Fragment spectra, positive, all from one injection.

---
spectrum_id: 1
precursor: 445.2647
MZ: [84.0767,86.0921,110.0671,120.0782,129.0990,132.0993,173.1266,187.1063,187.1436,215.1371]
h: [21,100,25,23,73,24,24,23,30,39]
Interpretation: Best ion formula, uncertain: C20H37N4O7+. A better scan would help confirm this. Retention time: 3.6 min.

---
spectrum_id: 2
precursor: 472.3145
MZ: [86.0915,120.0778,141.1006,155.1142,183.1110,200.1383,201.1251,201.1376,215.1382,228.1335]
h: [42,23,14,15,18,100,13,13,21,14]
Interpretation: Likely formula C22H41N5O6 ([M+H]+, ion C22H42N5O6+). A better scan would help confirm this. Retention time: 4.2 min.
Peak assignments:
- 183.1110 C7H13N5O+•
- 200.1383 C9H18N3O2+
- 201.1251 C12H15N3+•
- 201.1376 C13H17N2+
- 228.1335 C10H18N3O3+

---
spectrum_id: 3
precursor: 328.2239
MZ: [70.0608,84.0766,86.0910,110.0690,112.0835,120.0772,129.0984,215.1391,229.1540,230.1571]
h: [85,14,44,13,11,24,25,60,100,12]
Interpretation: Likely formula C16H29N3O4 ([M+H]+, ion C16H30N3O4+). Retention time: 3.2 min.

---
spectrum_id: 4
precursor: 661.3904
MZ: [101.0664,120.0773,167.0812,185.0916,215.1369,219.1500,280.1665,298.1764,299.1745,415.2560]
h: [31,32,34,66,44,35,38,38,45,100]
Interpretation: Best ion formula, uncertain: C33H53N6O8+. A better scan would help confirm this. Retention time: 4.5 min.
Peak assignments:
- 167.0812 C8H11N2O2+
- 185.0916 C8H13N2O3+
- 219.1500 C13H19N2O+
- 298.1764 C14H24N3O4+
- 299.1745 C18H23N2O2+

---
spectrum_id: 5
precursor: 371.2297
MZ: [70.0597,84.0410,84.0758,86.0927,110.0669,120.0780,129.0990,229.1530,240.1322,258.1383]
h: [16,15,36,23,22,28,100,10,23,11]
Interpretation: Ion formula C17H31N4O5+; adduct and structure open. A better scan would help confirm this. Retention time: 2.9 min.

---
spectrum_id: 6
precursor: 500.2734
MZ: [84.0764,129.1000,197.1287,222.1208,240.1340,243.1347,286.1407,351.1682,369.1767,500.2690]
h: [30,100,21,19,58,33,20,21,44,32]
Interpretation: Best ion formula, uncertain: C22H38N5O8+. A better scan would help confirm this. Retention time: 2.7 min.
Peak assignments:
- 197.1287 C10H17N2O2+
- 240.1340 C11H18N3O3+
- 243.1347 C11H19N2O4+
- 369.1767 C16H25N4O6+
- 500.2690 C22H38N5O8+ precursor

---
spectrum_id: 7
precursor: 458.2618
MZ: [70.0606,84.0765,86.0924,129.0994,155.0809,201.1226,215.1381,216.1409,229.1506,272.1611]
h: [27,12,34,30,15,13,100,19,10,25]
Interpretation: No confident match or formula. Retention time: 3.2 min.

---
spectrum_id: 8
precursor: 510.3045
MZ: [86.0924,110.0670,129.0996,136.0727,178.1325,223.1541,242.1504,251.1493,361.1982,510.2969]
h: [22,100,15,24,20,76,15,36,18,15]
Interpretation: Likely formula C23H39N7O6 ([M+H]+, ion C23H40N7O6+). Retention time: 3.4 min.

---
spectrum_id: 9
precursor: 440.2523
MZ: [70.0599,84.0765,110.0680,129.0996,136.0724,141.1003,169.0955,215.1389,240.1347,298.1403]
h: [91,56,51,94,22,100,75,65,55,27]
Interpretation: Best ion formula, uncertain: C20H34N5O6+. This spectrum alone may not be enough to confirm it. Retention time: 3.0 min.

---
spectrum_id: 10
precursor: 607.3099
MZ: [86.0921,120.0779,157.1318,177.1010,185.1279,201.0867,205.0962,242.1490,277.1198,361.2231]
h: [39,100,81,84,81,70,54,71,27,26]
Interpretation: Likely formula C28H42N6O9 ([M+H]+, ion C28H43N6O9+). Retention time: 3.9 min.
Chance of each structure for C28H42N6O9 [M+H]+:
- CC(C)CC(NC(=O)C(C)N)C(=O)NCC(=O)NC(Cc1ccccc1)C(=O)NC(CCC(=O)O)C(=O)NC(C)C(=O)O (in silico), p=11%
- something else, p=89%
Peak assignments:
- 185.1279 C9H17N2O2+
- 201.0867 C8H13N2O4+
- 205.0962 C11H13N2O2+
- 242.1490 C11H20N3O3+
- 277.1198 C15H13N6+

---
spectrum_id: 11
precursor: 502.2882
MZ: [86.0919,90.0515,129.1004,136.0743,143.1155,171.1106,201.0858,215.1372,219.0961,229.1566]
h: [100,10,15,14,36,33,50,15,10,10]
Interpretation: Likely formula C22H39N5O8 ([M+H]+, ion C22H40N5O8+). Retention time: 3.6 min.
Peak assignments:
- 136.0743 C6H8N4+•
- 201.0858 C8H13N2O4+

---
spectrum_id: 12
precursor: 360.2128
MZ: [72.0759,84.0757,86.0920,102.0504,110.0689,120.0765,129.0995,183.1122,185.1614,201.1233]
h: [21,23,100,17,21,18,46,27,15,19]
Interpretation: Best ion formula, uncertain: C16H30N3O6+. A better scan would help confirm this. Retention time: 3.3 min.

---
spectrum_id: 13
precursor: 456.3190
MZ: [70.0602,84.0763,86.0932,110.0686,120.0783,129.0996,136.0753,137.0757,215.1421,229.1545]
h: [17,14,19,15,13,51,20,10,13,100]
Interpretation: Best ion formula, uncertain: C22H42N5O5+. Retention time: 3.1 min.
Peak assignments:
- 136.0753 C8H10NO+
- 229.1545 C11H21N2O3+

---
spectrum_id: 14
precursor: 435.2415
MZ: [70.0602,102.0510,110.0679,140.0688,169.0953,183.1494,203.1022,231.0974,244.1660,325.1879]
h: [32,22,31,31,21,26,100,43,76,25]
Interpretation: Likely magnesium adduct ion: MgC15H38N3O8Na+. Retention time: 2.9 min.

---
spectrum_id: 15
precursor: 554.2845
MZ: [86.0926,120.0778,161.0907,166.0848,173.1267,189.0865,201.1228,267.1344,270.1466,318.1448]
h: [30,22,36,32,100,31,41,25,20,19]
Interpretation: Likely formula C25H39N5O9 ([M+H]+, ion C25H40N5O9+). Retention time: 3.7 min.
Chance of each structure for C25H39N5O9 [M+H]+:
- CC(C)CC(NC(=O)C(N)CO)C(=O)NC(CO)C(=O)NC(C(=O)NC(Cc1ccccc1)C(=O)O)C(C)O (in silico), p=7%
- CCC(C)C(NC(=O)C(N)CO)C(=O)NC(CO)C(=O)NC(C(=O)NC(Cc1ccccc1)C(=O)O)C(C)O (in silico), p=4%
- something else, p=89%
Peak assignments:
- 166.0848 C7H10N4O+•
- 189.0865 C7H13N2O4+
- 201.1228 C9H17N2O3+
- 267.1344 C13H19N2O4+
- 318.1448 C16H20N3O4+

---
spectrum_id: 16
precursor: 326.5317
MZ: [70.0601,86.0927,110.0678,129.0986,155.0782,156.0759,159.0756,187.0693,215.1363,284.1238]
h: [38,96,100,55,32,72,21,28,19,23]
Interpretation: Unassigned. Retention time: 3.4 min.

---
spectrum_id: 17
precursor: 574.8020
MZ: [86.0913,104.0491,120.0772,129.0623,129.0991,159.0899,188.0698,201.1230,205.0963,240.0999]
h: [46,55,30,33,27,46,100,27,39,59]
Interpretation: Fragments with one fitting formula: 104.0491 C7H6N+. Retention time: 4.1 min.

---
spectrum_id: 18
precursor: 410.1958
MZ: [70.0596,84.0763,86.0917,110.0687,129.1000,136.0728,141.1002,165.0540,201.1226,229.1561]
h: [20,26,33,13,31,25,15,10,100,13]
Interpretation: Best ion formula, uncertain: C19H28N3O7+. A better scan would help confirm this. Retention time: 3.2 min.

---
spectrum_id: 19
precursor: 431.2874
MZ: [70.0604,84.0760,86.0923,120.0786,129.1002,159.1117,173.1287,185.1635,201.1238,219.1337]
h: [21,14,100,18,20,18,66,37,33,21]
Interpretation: Likely formula C20H38N4O6 ([M+H]+, ion C20H39N4O6+). Likely class: Polypeptides. Retention time: 4.0 min.
Peak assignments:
- 159.1117 C7H15N2O2+
- 173.1287 C8H17N2O2+
- 185.1635 C10H21N2O+
- 201.1238 C9H17N2O3+
- 219.1337 C9H19N2O4+

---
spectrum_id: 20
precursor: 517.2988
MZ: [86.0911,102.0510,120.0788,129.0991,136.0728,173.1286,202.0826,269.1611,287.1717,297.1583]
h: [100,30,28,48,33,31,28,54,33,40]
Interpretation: Likely formula C22H40N6O8 ([M+H]+, ion C22H41N6O8+). A better scan would help confirm this. Retention time: 3.4 min.
Peak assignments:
- 173.1286 C8H17N2O2+
- 202.0826 C7H12N3O4+
- 269.1611 C12H21N4O3+
- 287.1717 C12H23N4O4+

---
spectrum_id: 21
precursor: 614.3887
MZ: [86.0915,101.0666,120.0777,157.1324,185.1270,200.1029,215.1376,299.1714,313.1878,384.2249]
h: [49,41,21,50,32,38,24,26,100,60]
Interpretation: Tentatively CCC(C)C(NC(=O)C(NC(=O)C(C)NC(=O)C(C)N)C(C)C)C(=O)NC(CCC(N)=O)C(=O)NC(CC(C)C)C(=O)O or a related isomer (C28H51N7O8, [M+H]+). Likely class: Carboxylic acids and derivatives. Retention time: 4.0 min.
Peak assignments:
- 157.1324 C8H17N2O+
- 200.1029 C8H14N3O3+
- 299.1714 C13H23N4O4+

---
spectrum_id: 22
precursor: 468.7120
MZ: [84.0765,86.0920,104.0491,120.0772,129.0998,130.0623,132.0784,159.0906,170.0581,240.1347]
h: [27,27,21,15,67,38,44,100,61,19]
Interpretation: Fragments with one fitting formula: 159.0906 C10H11N2+, 104.0491 C7H6N+. Retention time: 3.8 min.

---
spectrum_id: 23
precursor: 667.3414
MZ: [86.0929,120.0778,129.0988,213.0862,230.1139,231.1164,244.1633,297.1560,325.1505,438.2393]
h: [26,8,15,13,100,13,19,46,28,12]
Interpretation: Best ion formula, uncertain: C29H47N8O10+. Retention time: 3.6 min.
Peak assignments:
- 213.0862 C9H13N2O4+
- 438.2393 C25H32N3O4+

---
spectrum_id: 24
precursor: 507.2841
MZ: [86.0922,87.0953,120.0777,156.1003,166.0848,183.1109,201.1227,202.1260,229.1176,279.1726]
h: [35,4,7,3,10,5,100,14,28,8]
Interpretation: Tentatively CC(C)CC(NC(=O)C(NC(=O)C(N)CCC(=O)O)C(C)C)C(=O)NC(Cc1ccccc1)C(=O)O or a related isomer (C25H38N4O7, [M+H]+). Likely class: Polypeptides. Retention time: 4.6 min.
Peak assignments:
- 166.0848 C7H10N4O+•
- 201.1227 C9H17N2O3+
- 229.1176 C10H17N2O4+

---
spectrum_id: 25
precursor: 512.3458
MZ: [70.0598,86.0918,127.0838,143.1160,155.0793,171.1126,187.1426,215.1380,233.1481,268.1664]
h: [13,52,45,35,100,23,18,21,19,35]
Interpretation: Likely formula C25H45N5O6 ([M+H]+, ion C25H46N5O6+). Retention time: 4.5 min.
Peak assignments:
- 155.0793 C5H9N5O+•
- 171.1126 C8H15N2O2+

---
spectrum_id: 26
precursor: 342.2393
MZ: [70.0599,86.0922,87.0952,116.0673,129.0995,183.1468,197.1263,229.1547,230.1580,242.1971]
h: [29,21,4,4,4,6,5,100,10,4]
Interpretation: [M+H]+ of C17H31N3O4; probably diprotin A, CCC(C)C(N)C(=O)N1CCCC1C(=O)NC(C(=O)O)C(C)CC or a near isomer. Likely class: Carboxylic acids and derivatives. Retention time: 3.7 min.
Chance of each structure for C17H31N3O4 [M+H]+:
- diprotin A, CCC(C)C(N)C(=O)N1CCCC1C(=O)NC(C(=O)O)C(C)CC, p=20%
- Leu-Pro-Ile, CCC(C)C(NC(=O)C1CCCN1C(=O)C(N)CC(C)C)C(=O)O, p=5%
- Ile-Pro-Leu, CCC(C)C(N)C(=O)N1CCCC1C(=O)NC(CC(C)C)C(=O)O, p=5%
- something else, p=70%
Peak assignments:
- 229.1547 C11H21N2O3+

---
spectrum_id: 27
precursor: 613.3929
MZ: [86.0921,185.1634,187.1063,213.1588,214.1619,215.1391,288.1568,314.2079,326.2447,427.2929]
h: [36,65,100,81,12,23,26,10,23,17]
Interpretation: Likely formula C29H52N6O8 ([M+H]+, ion C29H53N6O8+). Likely class: Polypeptides. Retention time: 3.9 min.
Peak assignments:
- 213.1588 C11H21N2O2+
- 314.2079 C15H28N3O4+

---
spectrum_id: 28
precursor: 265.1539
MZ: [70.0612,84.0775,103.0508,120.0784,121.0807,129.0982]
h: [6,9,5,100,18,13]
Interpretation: Likely formula C14H20N2O3 ([M+H]+, ion C14H21N2O3+). A better scan would help confirm this. Retention time: 2.7 min.
Chance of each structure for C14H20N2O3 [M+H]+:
- Phenylalanylvaline, CC(C)C(NC(=O)C(N)Cc1ccccc1)C(=O)O, p=12%
- something else, p=88%
Peak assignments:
- 103.0508 C3H7N2O2+

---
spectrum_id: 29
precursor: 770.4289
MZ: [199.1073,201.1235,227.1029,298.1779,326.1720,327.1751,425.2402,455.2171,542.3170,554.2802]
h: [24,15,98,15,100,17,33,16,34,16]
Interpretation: Likely formula C35H59N7O12 ([M+H]+, ion C35H60N7O12+). Retention time: 4.3 min.
Peak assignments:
- 199.1073 C9H15N2O3+
- 201.1235 C9H17N2O3+
- 298.1779 C15H20N7+

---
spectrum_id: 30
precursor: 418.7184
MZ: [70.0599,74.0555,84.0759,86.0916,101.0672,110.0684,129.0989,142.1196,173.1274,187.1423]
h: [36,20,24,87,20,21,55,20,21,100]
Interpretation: Unknown. Retention time: 3.3 min.

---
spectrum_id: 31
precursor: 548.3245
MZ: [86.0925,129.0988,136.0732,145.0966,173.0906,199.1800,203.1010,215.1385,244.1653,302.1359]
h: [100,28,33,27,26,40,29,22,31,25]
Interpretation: Fragments with one fitting formula: 145.0966 C6H13N2O2+. Retention time: 3.7 min.

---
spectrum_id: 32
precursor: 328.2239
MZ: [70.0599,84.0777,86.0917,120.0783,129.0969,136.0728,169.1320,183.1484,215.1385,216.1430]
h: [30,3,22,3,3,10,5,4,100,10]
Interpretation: Tentatively Ile-Pro-Val, CCC(C)C(N)C(=O)N1CCCC1C(=O)NC(C(=O)O)C(C)C or a related isomer (C16H29N3O4, [M+H]+). Retention time: 3.3 min.
Chance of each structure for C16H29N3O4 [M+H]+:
- Ile-Pro-Val, CCC(C)C(N)C(=O)N1CCCC1C(=O)NC(C(=O)O)C(C)C, p=27%
- Leu-Pro-Val, CC(C)CC(N)C(=O)N1CCCC1C(=O)NC(C(=O)O)C(C)C, p=13%
- something else, p=60%
Peak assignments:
- 183.1484 C10H19N2O+

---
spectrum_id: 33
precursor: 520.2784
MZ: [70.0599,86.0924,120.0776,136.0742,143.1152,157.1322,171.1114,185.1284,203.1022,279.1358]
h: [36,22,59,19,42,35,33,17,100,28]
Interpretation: Likely formula C25H37N5O7 ([M+H]+, ion C25H38N5O7+). Retention time: 3.5 min.
Peak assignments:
- 136.0742 C6H8N4+•
- 185.1284 C9H17N2O2+
- 203.1022 C8H15N2O4+
- 279.1358 C17H17N3O+•

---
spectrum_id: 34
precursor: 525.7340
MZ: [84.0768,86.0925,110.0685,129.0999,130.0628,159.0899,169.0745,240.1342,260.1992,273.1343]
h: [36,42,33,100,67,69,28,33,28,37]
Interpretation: Unassigned. Retention time: 4.0 min.

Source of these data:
Species: Homo sapiens
Mass spectrometer: maXis
Study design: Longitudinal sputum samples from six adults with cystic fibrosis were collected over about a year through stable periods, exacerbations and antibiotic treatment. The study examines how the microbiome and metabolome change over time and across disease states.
Sample metadata: clinical group: cystic fibrosis; material: sputum; method: Bruker maXis Impact II, C18 reversed-phase LC-MS/MS; extract: ethyl acetate and methanol
Dataset: Longitudinal CF Sputum Samples
Repository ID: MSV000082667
